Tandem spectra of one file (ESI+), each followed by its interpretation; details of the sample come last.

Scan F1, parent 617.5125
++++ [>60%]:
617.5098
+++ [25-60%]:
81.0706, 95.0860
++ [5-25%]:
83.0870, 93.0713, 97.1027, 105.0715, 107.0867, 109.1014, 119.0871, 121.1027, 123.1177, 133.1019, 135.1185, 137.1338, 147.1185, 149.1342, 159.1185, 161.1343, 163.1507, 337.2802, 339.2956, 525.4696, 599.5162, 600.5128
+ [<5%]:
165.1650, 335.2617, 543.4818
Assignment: By mass alone: 165.1650 C12H21+, 133.1019 C10H13+, 123.1177 C9H15+, 109.1014 C8H13+, 95.0860 C7H11+, 81.0706 C6H9+. No confident formula. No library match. Retention 6.8 min.

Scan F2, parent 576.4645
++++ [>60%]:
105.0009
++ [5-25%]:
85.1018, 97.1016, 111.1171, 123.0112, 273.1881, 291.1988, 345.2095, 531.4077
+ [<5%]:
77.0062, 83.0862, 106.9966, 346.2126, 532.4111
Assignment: Ion C32H66NO5S+, likely [M+NH4]+ of C32H62O5S; structure open. Confidence 0.81. Retention 6.6 min.
Possible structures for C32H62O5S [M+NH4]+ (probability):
- CCCCCCCCCCCCCCOC(=O)CCS(=O)CCC(=O)OCCCCCCCCCCCC (in silico): 19%
- other: 81%
Fragment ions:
- 77.0062 = C2H5OS+
- 83.0862 = C6H11+
- 85.1018 = C6H13+
- 97.1016 = C7H13+
- 105.0009 = C3H5O2S+
- 111.1171 = C8H15+
- 123.0112 = C3H7O3S+
- 273.1881 = C15H29O2S+
- 531.4077 = C30H59O5S+

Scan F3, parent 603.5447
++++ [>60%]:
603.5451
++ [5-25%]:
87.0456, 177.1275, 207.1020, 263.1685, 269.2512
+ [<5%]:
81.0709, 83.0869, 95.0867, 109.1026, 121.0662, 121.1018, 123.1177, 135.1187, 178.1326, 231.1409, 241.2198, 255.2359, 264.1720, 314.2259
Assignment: Composition C36H72N2NaO3+; not identified further. Another ion of the same compound would help confirm this. Retention 6.5 min.

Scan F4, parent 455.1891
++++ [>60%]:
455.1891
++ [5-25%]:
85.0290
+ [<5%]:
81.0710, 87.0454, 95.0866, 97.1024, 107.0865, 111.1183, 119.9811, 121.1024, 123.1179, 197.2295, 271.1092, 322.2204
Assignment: Tentatively 1,4,7,14,17,20-hexaoxacyclohexacosane-8,13,21,26-tetrone, O=C1CCCCC(=O)OCCOCCOC(=O)CCCCC(=O)OCCOCCO1 (C20H32O10, [M+Na]+). Another ion of the same compound would help confirm this. Confidence 0.67. Retention 6.5 min.
Fragment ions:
- 81.0710 = C6H9+
- 85.0290 = C4H5O2+
- 95.0866 = C7H11+
- 97.1024 = C7H13+
- 107.0865 = C8H11+
- 121.1024 = C9H13+
- 123.1179 = C9H15+
- 455.1891 = C20H32NaO10+ (precursor)

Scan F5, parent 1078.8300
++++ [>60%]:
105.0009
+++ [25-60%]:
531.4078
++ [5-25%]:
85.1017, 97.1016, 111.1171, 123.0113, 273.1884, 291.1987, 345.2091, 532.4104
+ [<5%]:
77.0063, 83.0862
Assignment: [2M+NH4]+ of C30H58O5S; probably CCCCCCCCCCCCOC(=O)CCSCCC(=O)OCCCCCCC(O)CCCCC or a near isomer. Another ion of the same compound would help confirm this. Confidence 0.74. Retention 6.6 min.
Fragment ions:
- 77.0063 = C2H5OS+
- 83.0862 = C6H11+
- 85.1017 = C6H13+
- 97.1016 = C7H13+
- 105.0009 = C3H5O2S+
- 111.1171 = C8H15+
- 123.0113 = C3H7O3S+
- 273.1884 = C15H29O2S+
- 345.2091 = C18H33O4S+

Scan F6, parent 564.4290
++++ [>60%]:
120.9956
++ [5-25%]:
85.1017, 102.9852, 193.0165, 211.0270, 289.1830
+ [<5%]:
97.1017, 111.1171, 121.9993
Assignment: Ion C30H62NO6S+, likely [M+NH4]+ of C30H58O6S; structure open. Confidence 0.82. Retention 6.6 min.
Possible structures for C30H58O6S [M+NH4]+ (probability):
- Propanoic acid, 3,3'-sulfonylbis-, didodecyl ester, CCCCCCCCCCCCOC(=O)CCS(=O)(=O)CCC(=O)OCCCCCCCCCCCC: 46%
- other: 54%
Fragment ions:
- 85.1017 = C6H13+
- 97.1017 = C7H13+
- 102.9852 = C3H3O2S+
- 120.9956 = C3H5O3S+

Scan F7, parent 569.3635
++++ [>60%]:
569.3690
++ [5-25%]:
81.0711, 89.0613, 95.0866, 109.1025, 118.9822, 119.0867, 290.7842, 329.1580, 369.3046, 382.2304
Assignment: Tentative composition C30H58KO5S+. Another ion of the same compound would help confirm this. Confidence 0.56. Retention 6.7 min.
Fragment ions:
- 81.0711 = C6H9+
- 95.0866 = C7H11+
- 109.1025 = C8H13+
- 119.0867 = C9H11+
- 569.3690 = C30H58KO5S+ (precursor)

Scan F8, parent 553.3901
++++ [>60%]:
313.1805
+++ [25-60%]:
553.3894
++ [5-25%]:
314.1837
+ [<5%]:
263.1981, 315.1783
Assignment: Ion C30H58NaO5S+, likely [M+Na]+ of C30H58O5S; structure open. Confidence 0.71. Retention 6.7 min.
Possible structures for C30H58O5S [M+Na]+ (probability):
- Didodecyl 3,3'-sulphinylbispropionate, CCCCCCCCCCCCOC(=O)CC[S+]([O-])CCC(=O)OCCCCCCCCCCCC: 37%
- other: 63%
Fragment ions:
- 263.1981 = C15H28NaO2+
- 313.1805 = C15H30NaO3S+
- 553.3894 = C30H58NaO5S+ (precursor)

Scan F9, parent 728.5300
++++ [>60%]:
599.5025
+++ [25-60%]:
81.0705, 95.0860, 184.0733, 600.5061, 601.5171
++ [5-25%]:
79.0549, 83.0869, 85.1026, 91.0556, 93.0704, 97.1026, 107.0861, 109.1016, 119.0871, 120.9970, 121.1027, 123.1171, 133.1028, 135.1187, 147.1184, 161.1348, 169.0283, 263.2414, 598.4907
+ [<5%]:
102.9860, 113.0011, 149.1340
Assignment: By mass alone: 123.1171 C9H15+, 109.1016 C8H13+, 107.0861 C8H11+, 95.0860 C7H11+, 93.0704 C7H9+, 81.0705 C6H9+, 79.0549 C6H7+. No confident formula. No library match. Retention 6.5 min.

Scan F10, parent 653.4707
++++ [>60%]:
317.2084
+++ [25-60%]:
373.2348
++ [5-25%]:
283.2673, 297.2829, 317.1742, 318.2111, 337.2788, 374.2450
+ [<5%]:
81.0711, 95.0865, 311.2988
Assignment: Ion C39H66NaO6+, likely [M+Na]+ of C39H66O6; structure open. Confidence 0.74. Retention 6.5 min.
Fragment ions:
- 81.0711 = C6H9+
- 317.1742 = C17H26NaO4+
- 317.2084 = C18H30NaO3+
- 373.2348 = C21H34NaO4+

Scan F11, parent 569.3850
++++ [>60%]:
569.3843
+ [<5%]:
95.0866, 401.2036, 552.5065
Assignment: Composition C30H58NaO6S+; not identified further. Another ion of the same compound would help confirm this. Retention 6.6 min.

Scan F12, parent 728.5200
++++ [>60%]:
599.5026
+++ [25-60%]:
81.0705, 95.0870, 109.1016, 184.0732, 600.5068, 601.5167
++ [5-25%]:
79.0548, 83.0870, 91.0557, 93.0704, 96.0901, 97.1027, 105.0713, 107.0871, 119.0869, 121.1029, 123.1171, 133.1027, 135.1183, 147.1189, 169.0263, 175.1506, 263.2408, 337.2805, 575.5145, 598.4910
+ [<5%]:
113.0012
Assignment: Tentative composition C40H75NO8P+. Confidence 0.85. Retention 6.8 min.
Fragment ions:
- 79.0548 = C6H7+
- 81.0705 = C6H9+
- 93.0704 = C7H9+
- 109.1016 = C8H13+
- 119.0869 = C9H11+
- 123.1171 = C9H15+
- 169.0263 = C4H10O5P+
- 184.0732 = C5H15NO4P+
- 599.5026 = C39H67O4+

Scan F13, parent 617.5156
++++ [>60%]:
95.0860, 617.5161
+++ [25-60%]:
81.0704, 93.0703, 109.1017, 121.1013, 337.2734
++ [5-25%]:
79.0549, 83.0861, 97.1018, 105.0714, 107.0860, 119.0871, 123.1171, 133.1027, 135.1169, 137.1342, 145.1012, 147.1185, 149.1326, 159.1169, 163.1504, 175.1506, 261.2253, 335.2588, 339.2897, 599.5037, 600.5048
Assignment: Tentative composition C39H69O5+. Confidence 0.70. Retention 6.5 min.
Fragment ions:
- 79.0549 = C6H7+
- 81.0704 = C6H9+
- 83.0861 = C6H11+
- 93.0703 = C7H9+
- 95.0860 = C7H11+
- 97.1018 = C7H13+
- 107.0860 = C8H11+
- 109.1017 = C8H13+
- 121.1013 = C9H13+
- 123.1171 = C9H15+
- 135.1169 = C10H15+
- 145.1012 = C11H13+
- 149.1326 = C11H17+
- 159.1169 = C12H15+
- 335.2588 = C21H35O3+
- 337.2734 = C21H37O3+
- 339.2897 = C21H39O3+
- 599.5037 = C39H67O4+
- 617.5161 = C39H69O5+ (precursor)

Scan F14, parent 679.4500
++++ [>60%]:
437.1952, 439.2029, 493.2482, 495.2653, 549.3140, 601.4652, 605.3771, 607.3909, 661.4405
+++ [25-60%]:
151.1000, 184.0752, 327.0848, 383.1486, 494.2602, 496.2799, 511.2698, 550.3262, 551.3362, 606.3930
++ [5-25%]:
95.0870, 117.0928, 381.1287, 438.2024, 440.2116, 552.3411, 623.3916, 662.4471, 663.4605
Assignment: Mass differences fit H2O to 661.4405, C4H8 to 623.3916. No confident formula. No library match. Retention 6.6 min.

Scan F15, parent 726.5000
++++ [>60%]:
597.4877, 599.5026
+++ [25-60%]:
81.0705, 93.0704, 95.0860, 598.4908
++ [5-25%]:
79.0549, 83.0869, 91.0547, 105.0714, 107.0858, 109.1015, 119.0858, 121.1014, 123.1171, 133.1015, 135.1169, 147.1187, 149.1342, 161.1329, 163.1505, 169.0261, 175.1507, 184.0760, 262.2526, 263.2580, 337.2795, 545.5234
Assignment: By mass alone: 161.1329 C12H17+, 135.1169 C10H15+, 133.1015 C10H13+, 123.1171 C9H15+, 121.1014 C9H13+, 119.0858 C9H11+, 109.1015 C8H13+, 107.0858 C8H11+, 95.0860 C7H11+, 93.0704 C7H9+, 91.0547 C7H7+, 81.0705 C6H9+, 79.0549 C6H7+. No confident formula. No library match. Retention 6.8 min.

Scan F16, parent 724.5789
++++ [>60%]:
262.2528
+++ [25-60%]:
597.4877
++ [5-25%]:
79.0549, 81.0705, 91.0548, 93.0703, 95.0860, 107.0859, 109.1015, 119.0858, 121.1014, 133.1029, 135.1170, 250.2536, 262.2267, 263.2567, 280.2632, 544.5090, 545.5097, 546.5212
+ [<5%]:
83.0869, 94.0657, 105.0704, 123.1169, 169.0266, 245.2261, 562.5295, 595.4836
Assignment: By mass alone: 135.1170 C10H15+, 121.1014 C9H13+, 119.0858 C9H11+, 109.1015 C8H13+, 107.0859 C8H11+, 95.0860 C7H11+, 93.0703 C7H9+, 91.0548 C7H7+, 81.0705 C6H9+, 79.0549 C6H7+. No confident formula. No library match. Retention 6.8 min.

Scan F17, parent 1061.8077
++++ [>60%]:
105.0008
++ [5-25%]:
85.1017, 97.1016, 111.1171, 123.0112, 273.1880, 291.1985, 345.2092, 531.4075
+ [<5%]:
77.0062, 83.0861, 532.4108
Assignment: Tentative composition C60H117O10S2+. Confidence 0.58. Retention 6.6 min.
Possible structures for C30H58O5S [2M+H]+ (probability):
- Didodecyl 3,3'-sulphinylbispropionate, CCCCCCCCCCCCOC(=O)CC[S+]([O-])CCC(=O)OCCCCCCCCCCCC: 30%
- other: 70%
Fragment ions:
- 77.0062 = C2H5OS+
- 83.0861 = C6H11+
- 85.1017 = C6H13+
- 97.1016 = C7H13+
- 105.0008 = C3H5O2S+
- 111.1171 = C8H15+
- 123.0112 = C3H7O3S+
- 273.1880 = C15H29O2S+
- 291.1985 = C15H31O3S+
- 345.2092 = C18H33O4S+

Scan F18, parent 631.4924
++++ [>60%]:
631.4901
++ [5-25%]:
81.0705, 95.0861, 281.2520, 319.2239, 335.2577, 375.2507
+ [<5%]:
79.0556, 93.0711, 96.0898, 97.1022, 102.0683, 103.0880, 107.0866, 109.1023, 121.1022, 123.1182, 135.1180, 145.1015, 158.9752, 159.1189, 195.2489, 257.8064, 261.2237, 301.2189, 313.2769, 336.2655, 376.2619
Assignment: By mass alone: 145.1015 C11H13+, 135.1180 C10H15+, 121.1022 C9H13+, 107.0866 C8H11+, 97.1022 C7H13+, 95.0861 C7H11+, 81.0705 C6H9+. No confident formula. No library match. Retention 6.8 min.

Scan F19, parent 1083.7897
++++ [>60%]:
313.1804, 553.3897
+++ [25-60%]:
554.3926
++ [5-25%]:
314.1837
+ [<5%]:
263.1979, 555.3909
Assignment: Tentative composition C60H116NaO10S2+. Another ion of the same compound would help confirm this. Some main peaks are unassigned, so the spectrum may be mixed. Retention 6.6 min.

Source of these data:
Sample origin: Zea mays
Instrument: Q-Exactive
This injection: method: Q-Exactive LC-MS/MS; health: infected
Title: 3D-Maize I
Accession: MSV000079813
